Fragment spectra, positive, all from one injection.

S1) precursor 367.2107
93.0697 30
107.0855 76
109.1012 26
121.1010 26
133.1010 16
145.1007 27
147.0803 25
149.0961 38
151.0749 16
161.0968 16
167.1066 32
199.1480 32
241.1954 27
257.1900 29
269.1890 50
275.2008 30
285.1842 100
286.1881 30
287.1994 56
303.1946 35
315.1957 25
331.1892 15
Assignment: C20H31O6+; most likely C20H30O6 as [M+H]+. No structure assigned. Confidence 0.79. Retention time: 612 s.
Assigned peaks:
m/z 93.0697 C7H9+
m/z 107.0855 C8H11+
m/z 109.1012 C8H13+
m/z 121.1010 C9H13+
m/z 133.1010 C10H13+
m/z 145.1007 C11H13+
m/z 147.0803 C10H11O+
m/z 149.0961 C10H13O+
m/z 151.0749 C9H11O2+
m/z 161.0968 C11H13O+
m/z 167.1066 C10H15O2+
m/z 199.1480 C15H19+
m/z 241.1954 C18H25+
m/z 257.1900 C18H25O+
m/z 269.1890 C19H25O+ (loss of CH6O5)
m/z 275.2008 C18H27O2+ (loss of C2H4O4)
m/z 285.1842 C19H25O2+ (loss of CH6O4)
m/z 287.1994 C19H27O2+ (loss of CH4O4)
m/z 303.1946 C19H27O3+ (loss of CH2O2 + H2O)
m/z 331.1892 C20H27O4+ (loss of 2 H2O)

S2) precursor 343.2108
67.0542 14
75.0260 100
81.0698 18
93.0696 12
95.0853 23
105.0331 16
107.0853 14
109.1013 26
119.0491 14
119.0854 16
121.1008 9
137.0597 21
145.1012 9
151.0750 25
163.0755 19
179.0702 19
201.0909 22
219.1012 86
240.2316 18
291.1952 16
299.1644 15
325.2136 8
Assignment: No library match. No formula scored well. Low-mass fragments fit 145.1012 C11H13+, 121.1008 C9H13+, 119.0854 C9H11+, 109.1013 C8H13+, 107.0853 C8H11+, 95.0853 C7H11+, 93.0696 C7H9+, 81.0698 C6H9+, 67.0542 C5H7+. Retention time: 613 s.

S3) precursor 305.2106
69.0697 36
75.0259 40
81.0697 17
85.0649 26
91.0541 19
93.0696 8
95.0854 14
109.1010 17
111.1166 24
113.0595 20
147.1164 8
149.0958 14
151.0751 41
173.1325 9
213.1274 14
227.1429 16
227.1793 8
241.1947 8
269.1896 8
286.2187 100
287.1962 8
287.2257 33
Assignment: C19H29O3+; most likely C19H28O3 as [M+H]+. No structure assigned. Confidence 0.84. Retention time: 613 s.
Assigned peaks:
m/z 69.0697 C5H9+
m/z 81.0697 C6H9+
m/z 85.0649 C5H9O+
m/z 91.0541 C7H7+
m/z 93.0696 C7H9+
m/z 95.0854 C7H11+
m/z 109.1010 C8H13+
m/z 111.1166 C8H15+
m/z 113.0595 C6H9O2+
m/z 147.1164 C11H15+
m/z 149.0958 C10H13O+
m/z 151.0751 C9H11O2+
m/z 173.1325 C13H17+
m/z 227.1429 C16H19O+ (loss of C3H10O2)
m/z 227.1793 C17H23+ (loss of C2H6O3)
m/z 241.1947 C18H25+ (loss of CH2O2 + H2O)
m/z 269.1896 C19H25O+ (loss of 2 H2O)

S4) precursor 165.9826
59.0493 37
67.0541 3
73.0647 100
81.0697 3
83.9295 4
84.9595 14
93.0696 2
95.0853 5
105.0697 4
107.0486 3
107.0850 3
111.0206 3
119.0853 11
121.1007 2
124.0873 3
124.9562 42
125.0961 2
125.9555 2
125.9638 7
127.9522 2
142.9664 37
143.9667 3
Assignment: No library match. No formula scored well. Retention time: 613 s.

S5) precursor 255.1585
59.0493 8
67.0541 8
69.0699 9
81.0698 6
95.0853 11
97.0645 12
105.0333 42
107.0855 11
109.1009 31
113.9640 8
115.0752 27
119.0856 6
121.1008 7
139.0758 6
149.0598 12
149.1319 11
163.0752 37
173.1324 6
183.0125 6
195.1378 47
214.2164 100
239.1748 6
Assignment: C14H23O4+; most likely C14H22O4 as [M+H]+. No structure assigned. A better scan would help confirm this. Confidence 0.83. Retention time: 614 s.
Assigned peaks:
m/z 59.0493 C3H7O+
m/z 67.0541 C5H7+
m/z 69.0699 C5H9+
m/z 81.0698 C6H9+
m/z 95.0853 C7H11+
m/z 97.0645 C6H9O+
m/z 105.0333 C7H5O+
m/z 107.0855 C8H11+
m/z 109.1009 C8H13+
m/z 115.0752 C6H11O2+
m/z 119.0856 C9H11+
m/z 121.1008 C9H13+
m/z 139.0758 C8H11O2+
m/z 149.1319 C11H17+
m/z 173.1324 C13H17+ (loss of CH6O4)
m/z 195.1378 C12H19O2+ (loss of C2H4O2)

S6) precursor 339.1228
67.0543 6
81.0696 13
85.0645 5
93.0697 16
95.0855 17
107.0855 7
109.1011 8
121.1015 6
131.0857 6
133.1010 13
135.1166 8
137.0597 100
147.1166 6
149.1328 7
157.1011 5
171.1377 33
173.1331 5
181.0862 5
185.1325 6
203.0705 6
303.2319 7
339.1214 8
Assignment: Best ion formula, uncertain: C20H19O5+. Confidence 0.68. Retention time: 615 s.
Assigned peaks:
m/z 67.0543 C5H7+
m/z 81.0696 C6H9+
m/z 85.0645 C5H9O+
m/z 93.0697 C7H9+
m/z 95.0855 C7H11+
m/z 107.0855 C8H11+
m/z 109.1011 C8H13+
m/z 121.1015 C9H13+
m/z 131.0857 C10H11+
m/z 133.1010 C10H13+
m/z 137.0597 C8H9O2+
m/z 157.1011 C12H13+
m/z 181.0862 C10H13O3+
m/z 203.0705 C12H11O3+
m/z 339.1214 C20H19O5+ precursor

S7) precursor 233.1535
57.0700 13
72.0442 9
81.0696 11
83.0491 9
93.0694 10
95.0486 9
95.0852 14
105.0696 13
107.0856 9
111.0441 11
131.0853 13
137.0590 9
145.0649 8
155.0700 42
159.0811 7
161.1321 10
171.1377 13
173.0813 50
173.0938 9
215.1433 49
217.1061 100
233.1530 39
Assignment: The ion is C15H21O2+. Retention time: 619 s.

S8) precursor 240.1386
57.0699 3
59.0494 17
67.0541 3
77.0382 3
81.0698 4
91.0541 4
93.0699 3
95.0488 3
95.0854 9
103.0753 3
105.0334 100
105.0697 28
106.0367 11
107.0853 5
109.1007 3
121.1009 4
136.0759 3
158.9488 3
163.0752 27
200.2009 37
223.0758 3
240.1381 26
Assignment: Best ion formula, uncertain: C16H18NO+. Confidence 0.66. Retention time: 619 s.
Assigned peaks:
m/z 59.0494 C3H7O+
m/z 95.0854 C7H11+
m/z 105.0334 C7H5O+
m/z 105.0697 C8H9+
m/z 107.0853 C8H11+
m/z 121.1009 C9H13+
m/z 240.1381 C16H18NO+ precursor

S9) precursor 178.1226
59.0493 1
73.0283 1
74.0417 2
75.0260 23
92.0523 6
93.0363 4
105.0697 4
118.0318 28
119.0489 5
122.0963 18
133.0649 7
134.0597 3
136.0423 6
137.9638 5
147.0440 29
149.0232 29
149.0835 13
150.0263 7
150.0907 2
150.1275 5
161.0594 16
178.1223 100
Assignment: The ion is C11H16NO+. Retention time: 619 s.

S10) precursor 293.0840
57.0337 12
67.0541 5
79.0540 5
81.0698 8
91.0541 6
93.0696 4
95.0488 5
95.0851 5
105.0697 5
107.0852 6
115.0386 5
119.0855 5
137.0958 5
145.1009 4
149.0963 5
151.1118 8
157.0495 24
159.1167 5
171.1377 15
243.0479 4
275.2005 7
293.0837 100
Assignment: Best ion formula, uncertain: C15H17O4S+. Confidence 0.61. Retention time: 620 s.
Assigned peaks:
m/z 57.0337 C3H5O+
m/z 67.0541 C5H7+
m/z 79.0540 C6H7+
m/z 81.0698 C6H9+
m/z 91.0541 C7H7+
m/z 93.0696 C7H9+
m/z 95.0488 C6H7O+
m/z 95.0851 C7H11+
m/z 105.0697 C8H9+
m/z 107.0852 C8H11+
m/z 115.0386 C5H7O3+
m/z 119.0855 C9H11+
m/z 137.0958 C9H13O+
m/z 145.1009 C11H13+
m/z 149.0963 C10H13O+
m/z 157.0495 C7H9O4+
m/z 159.1167 C12H15+
m/z 243.0479 C14H11O2S+ (loss of CH6O2)
m/z 293.0837 C15H17O4S+ precursor

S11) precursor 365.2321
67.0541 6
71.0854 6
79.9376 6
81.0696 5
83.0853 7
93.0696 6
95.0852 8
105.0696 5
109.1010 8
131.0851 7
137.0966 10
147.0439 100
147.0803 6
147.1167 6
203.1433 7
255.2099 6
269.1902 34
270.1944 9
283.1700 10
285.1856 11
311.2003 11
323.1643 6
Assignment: Best ion formula, uncertain: C21H33O5+. Confidence 0.89. Retention time: 621 s.
Assigned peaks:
m/z 67.0541 C5H7+
m/z 71.0854 C5H11+
m/z 81.0696 C6H9+
m/z 83.0853 C6H11+
m/z 93.0696 C7H9+
m/z 95.0852 C7H11+
m/z 105.0696 C8H9+
m/z 109.1010 C8H13+
m/z 131.0851 C10H11+
m/z 137.0966 C9H13O+
m/z 147.0439 C9H7O2+
m/z 147.0803 C10H11O+
m/z 147.1167 C11H15+
m/z 203.1433 C14H19O+
m/z 255.2099 C19H27+
m/z 269.1902 C19H25O+ (loss of C2H8O4)
m/z 283.1700 C19H23O2+ (loss of C2H10O3)
m/z 285.1856 C19H25O2+ (loss of C2H8O3)
m/z 311.2003 C21H27O2+ (loss of 3 H2O)

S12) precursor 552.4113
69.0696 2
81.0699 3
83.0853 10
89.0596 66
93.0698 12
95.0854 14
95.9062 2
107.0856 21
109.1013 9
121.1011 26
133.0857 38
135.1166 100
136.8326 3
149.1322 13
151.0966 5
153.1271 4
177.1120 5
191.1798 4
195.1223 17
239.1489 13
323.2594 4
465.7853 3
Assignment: Best ion formula, uncertain: C28H58NO9+. Confidence 0.64. Retention time: 622 s.
Assigned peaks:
m/z 83.0853 C6H11+
m/z 89.0596 C4H9O2+
m/z 93.0698 C7H9+
m/z 95.0854 C7H11+
m/z 107.0856 C8H11+
m/z 109.1013 C8H13+
m/z 121.1011 C9H13+
m/z 133.0857 C6H13O3+
m/z 135.1166 C10H15+
m/z 149.1322 C11H17+
m/z 151.0966 C6H15O4+
m/z 177.1120 C8H17O4+
m/z 191.1798 C14H23+
m/z 195.1223 C8H19O5+
m/z 239.1489 C10H23O6+

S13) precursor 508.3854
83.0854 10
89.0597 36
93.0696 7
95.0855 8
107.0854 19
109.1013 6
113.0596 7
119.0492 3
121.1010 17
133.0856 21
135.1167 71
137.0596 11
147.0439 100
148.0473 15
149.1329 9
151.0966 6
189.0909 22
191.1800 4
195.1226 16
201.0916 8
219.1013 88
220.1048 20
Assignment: C26H54NO8+; most likely C26H50O8 as [M+NH4]+. No structure assigned. A better scan would help confirm this. Confidence 0.71. Retention time: 622 s.
Assigned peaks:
m/z 83.0854 C6H11+
m/z 89.0597 C4H9O2+
m/z 93.0696 C7H9+
m/z 95.0855 C7H11+
m/z 107.0854 C8H11+
m/z 109.1013 C8H13+
m/z 113.0596 C6H9O2+
m/z 121.1010 C9H13+
m/z 133.0856 C6H13O3+
m/z 135.1167 C10H15+
m/z 137.0596 C8H9O2+
m/z 147.0439 C9H7O2+
m/z 149.1329 C11H17+
m/z 151.0966 C6H15O4+
m/z 189.0909 C12H13O2+
m/z 195.1226 C8H19O5+
m/z 201.0916 C13H13O2+
m/z 219.1013 C13H15O3+

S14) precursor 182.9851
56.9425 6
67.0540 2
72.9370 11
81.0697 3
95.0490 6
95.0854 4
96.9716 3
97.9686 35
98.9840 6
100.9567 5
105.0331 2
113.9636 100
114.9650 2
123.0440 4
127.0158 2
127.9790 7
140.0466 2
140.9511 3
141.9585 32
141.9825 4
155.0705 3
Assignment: Likely inorganic or metal-containing ion. Confidence 0.80. Retention time: 623 s.

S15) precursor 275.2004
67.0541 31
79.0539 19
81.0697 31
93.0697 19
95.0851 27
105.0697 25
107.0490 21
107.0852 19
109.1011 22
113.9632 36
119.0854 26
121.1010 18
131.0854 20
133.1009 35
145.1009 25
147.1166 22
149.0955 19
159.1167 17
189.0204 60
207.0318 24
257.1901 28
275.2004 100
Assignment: The ion is C18H27O2+. Confidence 1.00. Retention time: 623 s.
Assigned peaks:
m/z 67.0541 C5H7+
m/z 79.0539 C6H7+
m/z 81.0697 C6H9+
m/z 93.0697 C7H9+
m/z 95.0851 C7H11+
m/z 105.0697 C8H9+
m/z 107.0490 C7H7O+
m/z 107.0852 C8H11+
m/z 109.1011 C8H13+
m/z 119.0854 C9H11+
m/z 121.1010 C9H13+
m/z 131.0854 C10H11+
m/z 133.1009 C10H13+
m/z 145.1009 C11H13+
m/z 147.1166 C11H15+
m/z 149.0955 C10H13O+
m/z 159.1167 C12H15+
m/z 257.1901 C18H25O+ (loss of H2O)
m/z 275.2004 C18H27O2+ precursor

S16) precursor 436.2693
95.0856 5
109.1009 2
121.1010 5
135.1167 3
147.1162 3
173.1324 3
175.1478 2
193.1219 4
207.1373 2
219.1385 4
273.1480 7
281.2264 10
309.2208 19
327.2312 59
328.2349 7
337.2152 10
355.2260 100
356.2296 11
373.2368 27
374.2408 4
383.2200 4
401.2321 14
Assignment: Tentatively CC(C)C1=CC23CCC4C(C)(C(=O)O)CCCC4(C)C2CC1C(C(=O)O)C3C(=O)O or a related isomer (C24H34O6, [M+NH4]+). Confidence 0.50. Retention time: 623 s.
Candidates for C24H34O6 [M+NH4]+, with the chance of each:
CC(C)C1=CC23CCC4C(C)(C(=O)O)CCCC4(C)C2CC1C(C(=O)O)C3C(=O)O 36%
CC(C)C1=CC23CCC4C(C)(C(=O)O)CCCC4(C)C2CC1C(OC=O)C3C(=O)O 6%
CC(C)C12C=C3C(CC4C(C)(C(=O)O)CCCC4(C)C3CC1)C(C(=O)O)C2C(=O)O 4%
none of these 54%
Assigned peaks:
m/z 95.0856 C7H11+
m/z 121.1010 C9H13+
m/z 273.1480 C17H21O3+
m/z 281.2264 C21H29+
m/z 309.2208 C22H29O+
m/z 327.2312 C22H31O2+
m/z 337.2152 C23H29O2+ (loss of CH9NO4)
m/z 355.2260 C23H31O3+ (loss of CH7NO3)
m/z 373.2368 C23H33O4+ (loss of CH5NO2)
m/z 383.2200 C24H31O4+ (loss of 2 H2O + NH3)
m/z 401.2321 C24H33O5+ (loss of H2O + NH3)

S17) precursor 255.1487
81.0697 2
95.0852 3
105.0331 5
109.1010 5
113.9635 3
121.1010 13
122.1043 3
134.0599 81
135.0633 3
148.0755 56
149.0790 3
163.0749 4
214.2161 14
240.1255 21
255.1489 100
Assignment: Best ion formula, uncertain: C16H19N2O+. Confidence 0.69. Retention time: 624 s.
Candidates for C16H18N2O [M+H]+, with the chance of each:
N,N-dimethyl-4-[4-(methylamino)benzoyl]aniline, CNc1ccc(C(=O)c2ccc(N(C)C)cc2)cc1 48%
none of these 52%
Assigned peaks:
m/z 95.0852 C7H11+
m/z 105.0331 C7H5O+
m/z 109.1010 C8H13+
m/z 121.1010 C9H13+
m/z 134.0599 C8H8NO+
m/z 148.0755 C9H10NO+
m/z 240.1255 C15H16N2O+•
m/z 255.1489 C16H19N2O+ precursor

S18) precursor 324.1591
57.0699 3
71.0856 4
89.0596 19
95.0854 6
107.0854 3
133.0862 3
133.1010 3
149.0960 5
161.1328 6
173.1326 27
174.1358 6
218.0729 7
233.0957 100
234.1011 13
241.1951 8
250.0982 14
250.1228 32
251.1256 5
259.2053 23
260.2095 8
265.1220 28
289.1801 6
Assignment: Best ion formula, uncertain: C20H22NO3+. Confidence 0.51. Retention time: 624 s.
Assigned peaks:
m/z 71.0856 C5H11+
m/z 95.0854 C7H11+
m/z 149.0960 C10H13O+
m/z 161.1328 C12H17+
m/z 173.1326 C13H17+
m/z 233.0957 C17H13O+ (loss of C3H9NO2)
m/z 250.0982 C17H14O2+•
m/z 250.1228 C17H16NO+ (loss of C3H6O2)
m/z 265.1220 C18H17O2+ (loss of C2H5NO)

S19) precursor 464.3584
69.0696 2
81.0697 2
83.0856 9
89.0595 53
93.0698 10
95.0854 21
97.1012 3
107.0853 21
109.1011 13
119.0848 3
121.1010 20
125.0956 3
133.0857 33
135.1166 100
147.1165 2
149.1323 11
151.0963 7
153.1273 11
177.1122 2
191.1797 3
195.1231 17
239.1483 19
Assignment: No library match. Ranked ion formulas (unconfirmed): C24H50NO7+ 0.75. If right, neutral C24H46O7, [M+NH4]+. Assuming C24H50NO7+: peaks explained: 239.1483 C10H23O6+, 195.1231 C8H19O5+, 153.1273 C10H17O+, 151.0963 C6H15O4+, 149.1323 C11H17+, 135.1166 C10H15+, 121.1010 C9H13+, 109.1011 C8H13+, 107.0853 C8H11+, 95.0854 C7H11+, 93.0698 C7H9+, 83.0856 C6H11+. Retention time: 624 s.

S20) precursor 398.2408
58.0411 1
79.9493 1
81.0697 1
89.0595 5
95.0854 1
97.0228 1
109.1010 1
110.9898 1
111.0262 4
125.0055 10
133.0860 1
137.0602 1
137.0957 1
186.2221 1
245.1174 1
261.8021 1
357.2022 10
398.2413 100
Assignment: C21H33N3NaO3+; most likely C21H33N3O3 as [M+Na]+. No structure assigned. Another ion of the same compound would help confirm this. Confidence 0.89. Retention time: 626 s.
Assigned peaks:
m/z 81.0697 C6H9+
m/z 95.0854 C7H11+
m/z 109.1010 C8H13+
m/z 137.0602 C8H9O2+
m/z 137.0957 C9H13O+
m/z 186.2221 C12H28N+
m/z 245.1174 C15H17O3+
m/z 357.2022 C18H28N3NaO3+•
m/z 398.2413 C21H33N3NaO3+ precursor

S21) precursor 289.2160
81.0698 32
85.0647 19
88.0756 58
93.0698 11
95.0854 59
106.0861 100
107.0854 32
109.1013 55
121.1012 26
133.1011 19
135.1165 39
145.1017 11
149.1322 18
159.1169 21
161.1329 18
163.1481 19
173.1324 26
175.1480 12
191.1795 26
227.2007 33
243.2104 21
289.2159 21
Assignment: The ion is C19H29O2+. Confidence 1.00. Retention time: 628 s.
Assigned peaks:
m/z 81.0698 C6H9+
m/z 85.0647 C5H9O+
m/z 93.0698 C7H9+
m/z 95.0854 C7H11+
m/z 107.0854 C8H11+
m/z 109.1013 C8H13+
m/z 121.1012 C9H13+
m/z 133.1011 C10H13+
m/z 135.1165 C10H15+
m/z 145.1017 C11H13+
m/z 149.1322 C11H17+
m/z 159.1169 C12H15+
m/z 161.1329 C12H17+
m/z 163.1481 C12H19+
m/z 173.1324 C13H17+
m/z 175.1480 C13H19+
m/z 191.1795 C14H23+ (loss of C5H6O2)
m/z 243.2104 C18H27+ (loss of CH2O2)
m/z 289.2159 C19H29O2+ precursor

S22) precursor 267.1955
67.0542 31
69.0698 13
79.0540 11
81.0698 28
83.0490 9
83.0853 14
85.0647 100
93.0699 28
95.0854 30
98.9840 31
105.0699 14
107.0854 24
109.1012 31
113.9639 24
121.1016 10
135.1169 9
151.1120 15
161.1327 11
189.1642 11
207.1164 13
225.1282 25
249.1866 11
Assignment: C16H27O3+; most likely C16H26O3 as [M+H]+. No structure assigned. Confidence 0.84. Retention time: 630 s.
Assigned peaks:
m/z 67.0542 C5H7+
m/z 69.0698 C5H9+
m/z 79.0540 C6H7+
m/z 81.0698 C6H9+
m/z 83.0490 C5H7O+
m/z 83.0853 C6H11+
m/z 85.0647 C5H9O+
m/z 93.0699 C7H9+
m/z 95.0854 C7H11+
m/z 105.0699 C8H9+
m/z 107.0854 C8H11+
m/z 109.1012 C8H13+
m/z 121.1016 C9H13+
m/z 135.1169 C10H15+
m/z 151.1120 C10H15O+
m/z 161.1327 C12H17+
m/z 189.1642 C14H21+ (loss of C2H6O3)

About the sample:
Listed for the study as a whole: Bacteria, Fungi
Mass spectrometer: Q Exactive Plus
Material: wood shavings extract
Extract: 50% methanol soak
Method: reverse phase LC-MS/MS, Q Exactive Plus
Data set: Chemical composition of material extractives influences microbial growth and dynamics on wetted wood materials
Keywords: metabolomics, built environment, wood
